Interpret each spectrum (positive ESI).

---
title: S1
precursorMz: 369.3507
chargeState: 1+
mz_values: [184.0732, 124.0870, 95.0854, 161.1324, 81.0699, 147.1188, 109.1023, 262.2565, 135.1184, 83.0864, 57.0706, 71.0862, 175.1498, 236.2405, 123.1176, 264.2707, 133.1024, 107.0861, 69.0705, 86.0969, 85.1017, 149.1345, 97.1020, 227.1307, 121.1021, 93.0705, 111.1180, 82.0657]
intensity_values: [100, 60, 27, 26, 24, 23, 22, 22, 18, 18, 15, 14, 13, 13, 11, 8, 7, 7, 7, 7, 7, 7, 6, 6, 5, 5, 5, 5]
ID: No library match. Formula: undetermined. Observed at 5.1 min.

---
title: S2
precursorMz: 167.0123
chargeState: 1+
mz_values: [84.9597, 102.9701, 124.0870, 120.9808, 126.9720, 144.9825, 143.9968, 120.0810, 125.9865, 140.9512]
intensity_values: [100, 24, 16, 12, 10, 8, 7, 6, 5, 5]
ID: Reads as calcium adduct ion (CaC5H7N2O2+). Observed at 5.1 min.

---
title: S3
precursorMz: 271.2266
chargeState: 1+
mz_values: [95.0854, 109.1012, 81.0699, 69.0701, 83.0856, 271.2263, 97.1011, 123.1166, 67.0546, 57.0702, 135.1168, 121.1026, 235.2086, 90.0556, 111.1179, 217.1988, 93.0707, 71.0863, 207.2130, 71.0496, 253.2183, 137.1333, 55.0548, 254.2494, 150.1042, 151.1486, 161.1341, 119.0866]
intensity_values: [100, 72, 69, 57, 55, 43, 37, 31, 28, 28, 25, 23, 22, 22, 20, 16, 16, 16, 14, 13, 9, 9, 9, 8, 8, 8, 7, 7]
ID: Ion C16H31O3+, likely [M+H]+ of C16H30O3; structure open. Observed at 5.1 min.
Fragment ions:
55.0548: C4H7+
57.0702: C4H9+
67.0546: C5H7+
69.0701: C5H9+
71.0496: C4H7O+
71.0863: C5H11+
81.0699: C6H9+
83.0856: C6H11+
93.0707: C7H9+
95.0854: C7H11+
97.1011: C7H13+
109.1012: C8H13+
123.1166: C9H15+
135.1168: C10H15+
137.1333: C10H17+
151.1486: C11H19+
271.2263: C16H31O3+ (precursor)

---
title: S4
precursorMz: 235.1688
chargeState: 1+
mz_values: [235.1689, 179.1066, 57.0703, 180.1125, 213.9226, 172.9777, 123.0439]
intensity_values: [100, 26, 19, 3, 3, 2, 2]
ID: [M+H]+ of C15H22O2, probably 3,5-Ditert-butyl-4-hydroxybenzaldehyde, CC(C)(C)c1cc(C=O)cc(C(C)(C)C)c1O. Observed at 5.1 min.
Candidates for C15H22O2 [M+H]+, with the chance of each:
3,5-Ditert-butyl-4-hydroxybenzaldehyde, CC(C)(C)c1cc(C=O)cc(C(C)(C)C)c1O 87%
3,5-Di-tert-butylsalicylaldehyde, CC(C)(C)c1cc(C=O)c(O)c(C(C)(C)C)c1 6%
not listed 7%
Fragment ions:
57.0703: C4H9+ (piece *C(C)(C)C)
123.0439: C7H7O2+
179.1066: C11H15O2+ (piece *c1cc(C=O)cc(C(C)(C)C)c1O)
235.1689: C15H23O2+ (precursor)

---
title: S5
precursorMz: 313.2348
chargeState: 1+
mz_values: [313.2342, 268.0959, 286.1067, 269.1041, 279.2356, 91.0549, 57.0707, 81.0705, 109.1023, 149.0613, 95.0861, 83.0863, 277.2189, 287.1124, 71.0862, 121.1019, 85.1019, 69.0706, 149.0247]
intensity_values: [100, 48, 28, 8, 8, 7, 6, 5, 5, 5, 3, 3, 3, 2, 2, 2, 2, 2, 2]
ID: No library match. Formula: undetermined. Observed at 5.2 min.

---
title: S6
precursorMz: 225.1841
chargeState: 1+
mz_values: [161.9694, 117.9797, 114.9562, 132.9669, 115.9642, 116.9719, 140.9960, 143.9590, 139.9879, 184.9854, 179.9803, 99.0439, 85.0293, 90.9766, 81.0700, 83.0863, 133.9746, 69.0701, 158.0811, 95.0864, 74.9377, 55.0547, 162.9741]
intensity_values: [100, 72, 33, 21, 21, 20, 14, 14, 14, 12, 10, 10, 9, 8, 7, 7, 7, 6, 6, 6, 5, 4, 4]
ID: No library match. Formula: undetermined. Observed at 5.2 min.

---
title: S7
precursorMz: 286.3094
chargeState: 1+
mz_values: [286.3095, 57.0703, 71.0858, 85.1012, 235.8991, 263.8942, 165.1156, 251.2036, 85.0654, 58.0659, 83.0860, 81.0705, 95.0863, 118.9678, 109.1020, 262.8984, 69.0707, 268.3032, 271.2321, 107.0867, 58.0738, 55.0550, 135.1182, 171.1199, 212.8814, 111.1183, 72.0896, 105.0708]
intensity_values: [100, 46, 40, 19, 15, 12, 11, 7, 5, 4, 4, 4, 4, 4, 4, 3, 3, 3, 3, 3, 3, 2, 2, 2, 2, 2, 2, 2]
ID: Best ion formula, uncertain: C18H40NO+. A better scan would help confirm this. Observed at 5.2 min.
Fragment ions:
55.0550: C4H7+
57.0703: C4H9+
58.0659: C3H8N+
69.0707: C5H9+
71.0858: C5H11+
81.0705: C6H9+
83.0860: C6H11+
85.0654: C5H9O+
85.1012: C6H13+
95.0863: C7H11+
109.1020: C8H13+
286.3095: C18H40NO+ (precursor)

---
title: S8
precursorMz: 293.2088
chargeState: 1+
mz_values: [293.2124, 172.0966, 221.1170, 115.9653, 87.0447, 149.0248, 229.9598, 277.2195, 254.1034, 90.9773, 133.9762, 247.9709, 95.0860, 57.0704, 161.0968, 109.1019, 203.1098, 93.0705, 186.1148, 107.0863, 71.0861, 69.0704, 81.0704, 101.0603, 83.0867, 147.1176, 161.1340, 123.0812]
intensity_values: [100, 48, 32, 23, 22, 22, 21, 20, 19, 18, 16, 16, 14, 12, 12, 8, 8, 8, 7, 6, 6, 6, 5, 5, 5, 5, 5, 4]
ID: Best ion formula, uncertain: C18H29O3+. A better scan would help confirm this. Observed at 5.2 min.

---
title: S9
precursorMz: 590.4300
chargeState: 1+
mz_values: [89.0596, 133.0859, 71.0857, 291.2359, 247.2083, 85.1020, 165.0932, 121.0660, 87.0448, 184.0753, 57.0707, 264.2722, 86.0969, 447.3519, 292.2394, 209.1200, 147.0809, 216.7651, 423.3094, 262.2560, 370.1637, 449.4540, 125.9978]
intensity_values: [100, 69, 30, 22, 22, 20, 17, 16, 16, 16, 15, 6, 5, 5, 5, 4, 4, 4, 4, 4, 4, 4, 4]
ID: Tentatively CCCCCCCCCc1ccc(OCCOCCOCCOCCOCCOCCOCCOCCO)cc1 or a related isomer (C31H56O9, [M+NH4]+). Observed at 5.2 min.
Candidates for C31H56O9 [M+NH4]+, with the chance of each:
CCCCCCCCCc1ccc(OCCOCCOCCOCCOCCOCCOCCOCCO)cc1 42%
CCCCCCC(C)(C)c1ccc(OCCOCCOCCOCCOCCOCCOCCOCCO)cc1 7%
CCC(C)CCC(CC)c1ccc(OCCOCCOCCOCCOCCOCCOCCOCCO)cc1 3%
not listed 48%
Fragment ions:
57.0707: C4H9+
71.0857: C5H11+
85.1020: C6H13+
87.0448: C4H7O2+
147.0809: C10H11O+
184.0753: C12H10NO+

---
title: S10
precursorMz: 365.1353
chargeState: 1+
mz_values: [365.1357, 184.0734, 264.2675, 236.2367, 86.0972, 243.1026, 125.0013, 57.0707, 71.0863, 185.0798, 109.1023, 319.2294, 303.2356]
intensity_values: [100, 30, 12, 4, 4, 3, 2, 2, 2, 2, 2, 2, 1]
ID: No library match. Formula: undetermined. Observed at 5.2 min.

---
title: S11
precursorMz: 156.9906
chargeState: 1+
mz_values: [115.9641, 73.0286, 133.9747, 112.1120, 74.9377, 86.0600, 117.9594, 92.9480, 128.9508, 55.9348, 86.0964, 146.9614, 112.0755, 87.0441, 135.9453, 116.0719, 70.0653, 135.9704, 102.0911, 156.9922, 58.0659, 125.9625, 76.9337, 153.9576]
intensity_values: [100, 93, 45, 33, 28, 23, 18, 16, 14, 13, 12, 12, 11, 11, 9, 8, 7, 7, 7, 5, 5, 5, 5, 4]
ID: Reads as inorganic or metal-containing ion. A better scan would help confirm this. Observed at 5.2 min.

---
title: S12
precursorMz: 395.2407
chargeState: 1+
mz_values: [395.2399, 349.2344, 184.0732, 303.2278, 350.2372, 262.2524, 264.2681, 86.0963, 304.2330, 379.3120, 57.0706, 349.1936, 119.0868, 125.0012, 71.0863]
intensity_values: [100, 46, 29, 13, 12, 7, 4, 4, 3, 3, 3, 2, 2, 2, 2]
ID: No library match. Formula: undetermined. Losses from the precursor: CH2O2 to 349.2344. Observed at 5.2 min.

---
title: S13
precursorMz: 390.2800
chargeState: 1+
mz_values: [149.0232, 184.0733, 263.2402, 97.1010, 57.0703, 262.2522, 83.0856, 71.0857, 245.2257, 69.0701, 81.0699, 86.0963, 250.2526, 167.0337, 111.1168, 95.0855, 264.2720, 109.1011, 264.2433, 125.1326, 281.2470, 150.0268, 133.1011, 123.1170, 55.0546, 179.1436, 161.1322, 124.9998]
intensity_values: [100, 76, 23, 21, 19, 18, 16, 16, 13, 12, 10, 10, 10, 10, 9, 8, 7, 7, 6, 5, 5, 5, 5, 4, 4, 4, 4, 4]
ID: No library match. Formula: undetermined. Observed at 5.3 min.

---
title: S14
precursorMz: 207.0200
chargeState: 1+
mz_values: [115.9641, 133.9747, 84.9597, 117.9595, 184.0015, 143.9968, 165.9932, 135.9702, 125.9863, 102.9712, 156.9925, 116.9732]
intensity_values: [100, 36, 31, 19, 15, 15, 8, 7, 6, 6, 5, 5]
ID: Reads as inorganic or metal-containing ion. Observed at 5.3 min.

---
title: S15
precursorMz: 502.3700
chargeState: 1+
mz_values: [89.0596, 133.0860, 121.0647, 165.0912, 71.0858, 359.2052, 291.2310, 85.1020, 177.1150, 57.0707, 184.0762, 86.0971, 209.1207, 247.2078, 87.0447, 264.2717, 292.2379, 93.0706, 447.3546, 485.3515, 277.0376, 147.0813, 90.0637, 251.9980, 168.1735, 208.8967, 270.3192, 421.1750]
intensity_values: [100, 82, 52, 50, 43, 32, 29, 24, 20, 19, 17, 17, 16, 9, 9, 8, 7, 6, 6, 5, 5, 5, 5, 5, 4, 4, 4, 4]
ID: Tentatively CCCCCCCCCc1ccc(OCCOCCOCCOCCOCCOCCO)cc1 or a related isomer (C27H48O7, [M+NH4]+). Class: Benzene and substituted derivatives. Observed at 5.3 min.
Candidates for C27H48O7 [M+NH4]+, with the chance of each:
CCCCCCC(C)(C)c1ccc(OCCOCCOCCOCCOCCOCCO)cc1 21%
CCCCCCCCCc1ccc(OCCOCCOCCOCCOCCOCCO)cc1 14%
not listed 65%
Fragment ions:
57.0707: C4H9+
71.0858: C5H11+
85.1020: C6H13+
87.0447: C4H7O2+
93.0706: C7H9+
121.0647: C8H9O+
147.0813: C10H11O+
165.0912: C10H13O2+
184.0762: C12H10NO+
209.1207: C15H15N+•
359.2052: C18H31O7+

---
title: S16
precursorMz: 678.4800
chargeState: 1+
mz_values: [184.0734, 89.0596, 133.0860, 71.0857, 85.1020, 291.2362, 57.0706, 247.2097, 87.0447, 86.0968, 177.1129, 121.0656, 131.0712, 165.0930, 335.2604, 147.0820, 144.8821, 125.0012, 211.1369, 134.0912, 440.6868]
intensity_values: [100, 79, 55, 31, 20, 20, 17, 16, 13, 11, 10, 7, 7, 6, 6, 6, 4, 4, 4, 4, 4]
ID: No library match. Formula: undetermined. Observed at 5.3 min.

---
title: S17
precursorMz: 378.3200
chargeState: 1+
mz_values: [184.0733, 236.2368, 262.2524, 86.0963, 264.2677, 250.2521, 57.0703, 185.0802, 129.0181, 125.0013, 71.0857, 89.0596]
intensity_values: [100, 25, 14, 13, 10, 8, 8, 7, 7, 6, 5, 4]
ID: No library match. Formula: undetermined. Observed at 5.3 min.

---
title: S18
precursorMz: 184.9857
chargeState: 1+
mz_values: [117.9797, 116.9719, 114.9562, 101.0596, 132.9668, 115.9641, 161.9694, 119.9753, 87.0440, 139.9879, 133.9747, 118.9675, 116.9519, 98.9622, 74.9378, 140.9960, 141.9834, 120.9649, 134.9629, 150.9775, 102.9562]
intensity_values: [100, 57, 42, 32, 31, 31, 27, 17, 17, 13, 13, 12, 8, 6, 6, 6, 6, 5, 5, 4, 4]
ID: Reads as inorganic or metal-containing ion. Observed at 5.3 min.

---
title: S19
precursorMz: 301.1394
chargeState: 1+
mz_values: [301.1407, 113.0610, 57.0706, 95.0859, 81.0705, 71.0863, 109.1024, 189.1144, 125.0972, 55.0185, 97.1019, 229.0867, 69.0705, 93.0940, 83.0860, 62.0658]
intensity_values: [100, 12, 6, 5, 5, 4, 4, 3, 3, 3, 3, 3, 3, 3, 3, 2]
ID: Ion C16H22NaO4+, likely [M+Na]+ of C16H22O4; structure open. A better scan would help confirm this. Observed at 5.3 min.
Fragment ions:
55.0185: C3H3O+
57.0706: C4H9+
69.0705: C5H9+
71.0863: C5H11+
81.0705: C6H9+
83.0860: C6H11+
95.0859: C7H11+
97.1019: C7H13+
301.1407: C16H22NaO4+ (precursor)

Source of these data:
MS platform: Q Exactive
Sample: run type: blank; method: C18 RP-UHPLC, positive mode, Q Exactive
Study: ONR HumanStudy
